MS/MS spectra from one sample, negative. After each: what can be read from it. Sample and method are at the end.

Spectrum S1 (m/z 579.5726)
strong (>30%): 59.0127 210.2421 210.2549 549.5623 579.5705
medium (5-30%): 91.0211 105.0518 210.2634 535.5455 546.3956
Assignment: Ion formula probably C38H75O3-. tR 19.8 min. CE 30.

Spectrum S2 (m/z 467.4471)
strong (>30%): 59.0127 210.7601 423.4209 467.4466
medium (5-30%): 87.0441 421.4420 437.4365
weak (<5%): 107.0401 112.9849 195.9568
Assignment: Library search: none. No formula scored well. Mass differences fit CH2O to 437.4365. tR 19.8 min. CE 30.

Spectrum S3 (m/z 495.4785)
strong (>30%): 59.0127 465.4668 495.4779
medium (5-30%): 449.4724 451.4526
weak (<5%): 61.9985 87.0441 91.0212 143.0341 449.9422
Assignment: Ion formula C32H63O3-; adduct and structure open. tR 19.8 min. CE 30.

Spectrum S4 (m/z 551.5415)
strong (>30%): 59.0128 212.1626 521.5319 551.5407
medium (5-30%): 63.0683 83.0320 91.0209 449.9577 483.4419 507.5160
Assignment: Ion formula probably C36H71O3-. tR 19.8 min. CE 30.

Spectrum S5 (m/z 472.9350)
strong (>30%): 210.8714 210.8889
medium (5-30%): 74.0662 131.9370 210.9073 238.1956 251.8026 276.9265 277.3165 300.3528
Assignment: Likely inorganic or metal-containing ion. The spectrum may be mixed. tR 19.8 min. CE 30.

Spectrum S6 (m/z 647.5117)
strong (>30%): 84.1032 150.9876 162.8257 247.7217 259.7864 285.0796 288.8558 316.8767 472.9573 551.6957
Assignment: Likely inorganic or metal-containing ion. tR 19.8 min. CE 30.

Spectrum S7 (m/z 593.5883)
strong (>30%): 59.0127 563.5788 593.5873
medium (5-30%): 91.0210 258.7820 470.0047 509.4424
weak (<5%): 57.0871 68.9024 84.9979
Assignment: Ion formula probably C39H77O3-. tR 19.7 min. CE 30.

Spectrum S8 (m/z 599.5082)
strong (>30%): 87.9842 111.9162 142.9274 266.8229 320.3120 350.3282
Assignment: Likely inorganic or metal-containing ion. The spectrum may be mixed. tR 19.7 min. CE 30.

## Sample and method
Mass spectrometer: Thermo Q Exactive HF-X Orbitrap
Method: reversed phase C30, polarity switching
Run type: pooled QC
Sample: chromatography: Reversed phase; Thermo Accucore C30 (150 x 2.1 mm, 2.6 µm); material: Blood (plasma); sec fraction: QC Pool; sample source: Plasma VLDL Fraction
Data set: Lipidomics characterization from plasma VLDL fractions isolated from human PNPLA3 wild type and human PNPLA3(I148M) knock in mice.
